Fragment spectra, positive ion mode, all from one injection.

spec = Spectrum(spectrum="F1", precursor=227.1529, msms={123.0790: 118, 130.0618: 149, 144.0799: (246, "C10H10N+"), 154.0633: (1000, "C11H8N+"), 155.0696: 242, 156.0682: 174, 167.0721: (343, "C12H9N+•"), 168.0779: 267, 171.0903: (556, "C11H11N2+"), 180.0793: 268, 181.0869: (171, "C13H11N+•"), 194.0959: 226, 195.1020: (464, "C14H13N+•"), 210.1261: (273, "C15H16N+")})
Assignment: Best ion formula, uncertain: C15H19N2+. This spectrum alone may not be enough to confirm it. Retention time: 178 s.
Candidates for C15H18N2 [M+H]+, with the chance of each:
- CC(C)=CC1NCCc2c[nH]c3cccc1c23: 28%
- not listed: 72%

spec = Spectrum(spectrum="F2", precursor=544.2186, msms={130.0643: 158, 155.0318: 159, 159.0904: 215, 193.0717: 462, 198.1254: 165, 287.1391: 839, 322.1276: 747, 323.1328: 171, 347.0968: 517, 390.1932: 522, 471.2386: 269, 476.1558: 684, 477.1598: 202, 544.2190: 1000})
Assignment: By mass alone: 159.0904 C10H11N2+, 130.0643 C9H8N+. Often a marker: 159.0904 (tryptophan immonium), 130.0643 (indole methylene); isomers are possible. Formula candidates: C29H30N5O6+ (92% of fragment height). Retention time: 218 s.

spec = Spectrum(spectrum="F3", precursor=623.2292, msms={183.0616: (1000, "C7H12NaO4+"), 184.0657: 80, 307.0773: 117, 323.0477: 24, 323.1081: 79, 477.9899: 21, 540.0064: 52, 558.0164: 21})
Assignment: Best ion formula, uncertain: C28H40NaO14+. Retention time: 148 s.

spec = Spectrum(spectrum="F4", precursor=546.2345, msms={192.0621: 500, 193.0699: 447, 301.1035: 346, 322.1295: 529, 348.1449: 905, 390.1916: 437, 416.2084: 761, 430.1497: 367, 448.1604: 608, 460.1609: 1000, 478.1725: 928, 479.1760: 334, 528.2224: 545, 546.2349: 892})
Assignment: Neutral losses: H2O to 528.2224. Formula candidates: C32H33N3NaO4+ (96% of fragment height). Retention time: 197 s.

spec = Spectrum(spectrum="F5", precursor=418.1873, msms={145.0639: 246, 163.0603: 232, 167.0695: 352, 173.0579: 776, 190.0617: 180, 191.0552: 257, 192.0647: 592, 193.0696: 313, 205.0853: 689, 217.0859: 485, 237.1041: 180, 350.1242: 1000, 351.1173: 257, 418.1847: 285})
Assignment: By mass alone: 167.0695 C9H11O3+. Retention time: 207 s.

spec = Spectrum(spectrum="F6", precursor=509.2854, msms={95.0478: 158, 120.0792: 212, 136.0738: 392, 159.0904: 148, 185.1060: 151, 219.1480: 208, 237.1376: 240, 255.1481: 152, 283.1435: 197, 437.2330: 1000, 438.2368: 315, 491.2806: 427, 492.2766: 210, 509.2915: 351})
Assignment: By mass alone: 159.0904 C10H11N2+, 120.0792 C8H10N+. Often a marker: 120.0792 (phenylalanine immonium); isomers are possible. Retention time: 252 s.

spec = Spectrum(spectrum="F7", precursor=267.0857, msms={85.0267: (96, "C4H5O2+"), 105.0686: (71, "C8H9+"), 107.0465: 92, 111.0433: (131, "C6H7O2+"), 123.0785: (206, "C8H11O+"), 131.0465: 71, 139.0376: (1000, "C7H7O3+"), 140.0408: 72, 147.0438: 81, 175.0735: (260, "C11H11O2+"), 179.0709: 71, 205.0498: 214, 209.0784: (113, "C11H13O4+"), 267.0847: (544, "C13H15O6+ precursor")})
Assignment: Best ion formula, uncertain: C13H15O6+. Retention time: 151 s.

spec = Spectrum(spectrum="F8", precursor=291.1122, msms={91.0527: (1000, "C7H7+"), 104.0478: (725, "C7H6N+"), 116.0475: (242, "C8H6N+"), 118.0632: (526, "C8H8N+"), 119.0708: 851, 120.0761: 139, 130.0651: 103, 146.0578: (123, "C9H8NO+"), 157.0744: (271, "C10H9N2+"), 173.0702: (393, "C10H9N2O+"), 185.0716: 136, 220.1120: 121, 263.1180: 239, 291.1151: 86})
Assignment: Best ion formula, uncertain: C18H15N2O2+. May be an in-source fragment. Retention time: 208 s.

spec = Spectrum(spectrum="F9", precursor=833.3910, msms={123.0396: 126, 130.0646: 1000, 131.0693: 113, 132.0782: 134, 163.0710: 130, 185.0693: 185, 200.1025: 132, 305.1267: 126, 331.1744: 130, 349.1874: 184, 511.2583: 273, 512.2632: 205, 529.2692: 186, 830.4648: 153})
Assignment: By mass alone: 130.0646 C9H8N+. Often a marker: 130.0646 (indole methylene); isomers are possible. Retention time: 268 s.

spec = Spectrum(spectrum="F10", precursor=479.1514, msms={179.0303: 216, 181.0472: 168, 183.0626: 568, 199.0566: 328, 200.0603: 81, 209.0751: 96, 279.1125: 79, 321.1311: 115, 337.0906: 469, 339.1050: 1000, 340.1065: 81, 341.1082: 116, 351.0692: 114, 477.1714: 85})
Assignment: Unknown. Retention time: 186 s.

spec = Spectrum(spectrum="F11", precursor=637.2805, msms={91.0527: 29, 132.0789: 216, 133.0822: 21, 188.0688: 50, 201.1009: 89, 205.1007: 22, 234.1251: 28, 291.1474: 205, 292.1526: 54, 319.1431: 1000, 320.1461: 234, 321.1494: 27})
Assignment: Best ion formula, uncertain: C40H37N4O4+. Retention time: 282 s.

spec = Spectrum(spectrum="F12", precursor=304.1387, msms={101.0583: (140, "C5H9O2+"), 111.0424: (476, "C6H7O2+"), 113.0583: (898, "C6H9O2+"), 114.0641: 113, 123.0802: (74, "C8H11O+"), 129.0541: (232, "C6H9O3+"), 139.0385: (106, "C7H7O3+"), 141.0532: (1000, "C7H9O3+"), 142.0550: 70, 145.0488: (73, "C6H9O4+"), 147.0664: (105, "C9H9NO+•"), 183.0652: 66, 202.1113: 139, 256.1015: 67})
Assignment: Best ion formula, uncertain: C13H22NO7+. Retention time: 156 s.

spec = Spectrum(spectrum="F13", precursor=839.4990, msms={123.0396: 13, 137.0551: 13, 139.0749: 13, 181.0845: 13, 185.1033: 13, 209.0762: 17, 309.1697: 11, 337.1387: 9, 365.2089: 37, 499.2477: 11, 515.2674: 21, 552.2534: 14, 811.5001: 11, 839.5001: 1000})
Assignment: Neutral losses: CO to 811.5001. By mass alone: 139.0749 C8H11O2+. Retention time: 283 s.

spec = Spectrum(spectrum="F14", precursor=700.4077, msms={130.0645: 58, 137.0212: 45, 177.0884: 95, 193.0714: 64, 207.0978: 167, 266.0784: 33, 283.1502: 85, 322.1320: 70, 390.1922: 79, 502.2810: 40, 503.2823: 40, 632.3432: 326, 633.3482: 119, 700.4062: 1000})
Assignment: Neutral losses: C5H8 to 632.3432. By mass alone: 130.0645 C9H8N+. Often a marker: 130.0645 (indole methylene); isomers are possible. Retention time: 275 s.

spec = Spectrum(spectrum="F15", precursor=531.2843, msms={130.0637: (1000, "C9H8N+"), 131.0667: 122, 132.0785: 76, 159.0908: (105, "C10H11N2+"), 185.0706: 151, 185.1070: 99, 207.0636: (83, "C11H11O4+"), 312.1600: 96, 384.2167: (213, "C26H28N2O+•"), 385.2066: (121, "C22H29N2O4+"), 457.2599: 590, 458.2632: 146, 513.2725: (76, "C32H37N2O4+"), 529.3173: 150})
Assignment: Best ion formula, uncertain: C32H39N2O5+. Retention time: 264 s.

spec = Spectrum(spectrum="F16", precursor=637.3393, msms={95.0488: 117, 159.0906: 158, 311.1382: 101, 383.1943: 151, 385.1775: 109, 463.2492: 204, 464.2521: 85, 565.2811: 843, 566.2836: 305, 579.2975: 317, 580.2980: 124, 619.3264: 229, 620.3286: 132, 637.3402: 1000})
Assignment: Neutral losses: H2O to 619.3264. By mass alone: 159.0906 C10H11N2+, 95.0488 C6H7O+. Often a marker: 159.0906 (tryptophan immonium); isomers are possible. Formula candidates: C26H49N6O12+ (88% of fragment height). Retention time: 243 s.

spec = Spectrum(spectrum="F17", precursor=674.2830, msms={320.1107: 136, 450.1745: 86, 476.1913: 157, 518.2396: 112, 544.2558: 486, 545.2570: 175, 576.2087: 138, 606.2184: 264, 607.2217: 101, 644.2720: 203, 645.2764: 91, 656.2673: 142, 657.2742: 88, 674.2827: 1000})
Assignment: Neutral losses: H2O to 656.2673, C5H8 to 606.2184. Retention time: 200 s.

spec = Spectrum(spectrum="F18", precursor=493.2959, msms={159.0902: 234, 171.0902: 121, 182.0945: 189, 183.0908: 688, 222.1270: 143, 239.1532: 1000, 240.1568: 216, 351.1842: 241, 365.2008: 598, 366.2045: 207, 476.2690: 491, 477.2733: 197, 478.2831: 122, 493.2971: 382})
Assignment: By mass alone: 171.0902 C11H11N2+, 159.0902 C10H11N2+. Often a marker: 159.0902 (tryptophan immonium); isomers are possible. Retention time: 259 s.

spec = Spectrum(spectrum="F19", precursor=337.1178, msms={107.0475: (316, "C7H7O+"), 108.0546: 61, 132.0427: (69, "C8H6NO+"), 133.0509: 62, 134.0584: (111, "C8H8NO+"), 146.0589: (68, "C9H8NO+"), 148.0740: (1000, "C9H10NO+"), 149.0801: 165, 187.0855: (63, "C11H11N2O+"), 203.0807: (203, "C11H11N2O2+"), 215.0806: (108, "C12H11N2O2+"), 266.1183: 72, 309.1241: 247, 310.1258: 69})
Assignment: Best ion formula, uncertain: C19H17N2O4+. Retention time: 204 s.

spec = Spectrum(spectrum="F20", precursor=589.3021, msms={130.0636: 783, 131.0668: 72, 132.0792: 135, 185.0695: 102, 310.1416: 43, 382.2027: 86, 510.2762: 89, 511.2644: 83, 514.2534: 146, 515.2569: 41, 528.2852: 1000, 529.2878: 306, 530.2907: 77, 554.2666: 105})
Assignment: By mass alone: 132.0792 C9H10N+, 130.0636 C9H8N+. Often a marker: 130.0636 (indole methylene); isomers are possible. Retention time: 237 s.

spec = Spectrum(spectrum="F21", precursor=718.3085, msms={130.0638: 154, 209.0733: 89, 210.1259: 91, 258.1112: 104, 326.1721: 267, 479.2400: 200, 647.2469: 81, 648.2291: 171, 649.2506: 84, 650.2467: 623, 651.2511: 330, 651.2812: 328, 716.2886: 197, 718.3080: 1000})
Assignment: By mass alone: 130.0638 C9H8N+. Often a marker: 130.0638 (indole methylene); isomers are possible. Retention time: 236 s.

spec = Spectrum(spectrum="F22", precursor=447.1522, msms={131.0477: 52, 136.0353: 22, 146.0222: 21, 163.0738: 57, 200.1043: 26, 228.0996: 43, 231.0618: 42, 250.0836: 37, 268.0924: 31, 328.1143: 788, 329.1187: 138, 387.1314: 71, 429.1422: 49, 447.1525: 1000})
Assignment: Formula candidates: C23H24N2NaO6+ (92% of fragment height). Retention time: 246 s.

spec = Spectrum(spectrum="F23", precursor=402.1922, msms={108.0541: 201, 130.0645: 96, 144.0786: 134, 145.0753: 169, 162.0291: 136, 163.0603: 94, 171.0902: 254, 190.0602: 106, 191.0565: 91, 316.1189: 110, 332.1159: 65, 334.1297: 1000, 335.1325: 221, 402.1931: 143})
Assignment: Likely formula C23H23N5O2 ([M+H]+, ion C23H24N5O2+). Retention time: 204 s.

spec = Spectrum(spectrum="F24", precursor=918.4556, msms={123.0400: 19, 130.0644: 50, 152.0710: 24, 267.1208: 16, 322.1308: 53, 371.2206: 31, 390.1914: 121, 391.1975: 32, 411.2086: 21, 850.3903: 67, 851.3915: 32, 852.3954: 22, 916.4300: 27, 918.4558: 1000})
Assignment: Neutral losses: C5H8 to 850.3903. By mass alone: 130.0644 C9H8N+. Often a marker: 130.0644 (indole methylene); isomers are possible. Retention time: 263 s.

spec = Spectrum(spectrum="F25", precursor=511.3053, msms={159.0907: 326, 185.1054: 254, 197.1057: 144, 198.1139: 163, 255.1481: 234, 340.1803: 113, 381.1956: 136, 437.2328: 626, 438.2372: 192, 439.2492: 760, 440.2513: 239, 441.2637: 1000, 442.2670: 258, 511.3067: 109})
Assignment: By mass alone: 159.0907 C10H11N2+. Often a marker: 159.0907 (tryptophan immonium); isomers are possible. Retention time: 285 s.

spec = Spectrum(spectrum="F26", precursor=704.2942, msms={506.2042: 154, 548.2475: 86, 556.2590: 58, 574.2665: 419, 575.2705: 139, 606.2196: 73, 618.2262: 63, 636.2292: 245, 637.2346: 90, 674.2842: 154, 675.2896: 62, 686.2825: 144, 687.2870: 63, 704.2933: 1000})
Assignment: Neutral losses: C5H8 to 636.2292. Retention time: 199 s.

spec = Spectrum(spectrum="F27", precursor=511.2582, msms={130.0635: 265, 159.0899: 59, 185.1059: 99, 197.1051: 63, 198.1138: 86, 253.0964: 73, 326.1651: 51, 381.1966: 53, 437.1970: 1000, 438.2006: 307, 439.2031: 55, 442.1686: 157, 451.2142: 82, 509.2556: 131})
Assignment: By mass alone: 159.0899 C10H11N2+, 130.0635 C9H8N+. Often a marker: 130.0635 (indole methylene); isomers are possible. Formula candidates: C32H35N2O4+ (69% of fragment height). Retention time: 247 s.

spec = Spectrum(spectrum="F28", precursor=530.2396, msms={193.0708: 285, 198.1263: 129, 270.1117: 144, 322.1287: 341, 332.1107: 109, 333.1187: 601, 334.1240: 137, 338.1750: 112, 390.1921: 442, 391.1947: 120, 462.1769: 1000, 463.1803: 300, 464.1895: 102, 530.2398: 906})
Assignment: Formula candidates: C25H40NO9S+ (94% of fragment height). Retention time: 219 s.

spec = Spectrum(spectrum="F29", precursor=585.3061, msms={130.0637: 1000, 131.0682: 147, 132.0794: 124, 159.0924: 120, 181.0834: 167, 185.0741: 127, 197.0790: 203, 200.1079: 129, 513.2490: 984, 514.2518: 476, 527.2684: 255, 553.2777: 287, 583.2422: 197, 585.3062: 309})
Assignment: Neutral losses: CH4O to 553.2777. By mass alone: 132.0794 C9H10N+, 130.0637 C9H8N+. Often a marker: 130.0637 (indole methylene); isomers are possible. Retention time: 251 s.

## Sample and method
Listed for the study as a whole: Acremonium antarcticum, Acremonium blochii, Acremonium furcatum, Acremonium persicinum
MS platform: impact HD
Preparation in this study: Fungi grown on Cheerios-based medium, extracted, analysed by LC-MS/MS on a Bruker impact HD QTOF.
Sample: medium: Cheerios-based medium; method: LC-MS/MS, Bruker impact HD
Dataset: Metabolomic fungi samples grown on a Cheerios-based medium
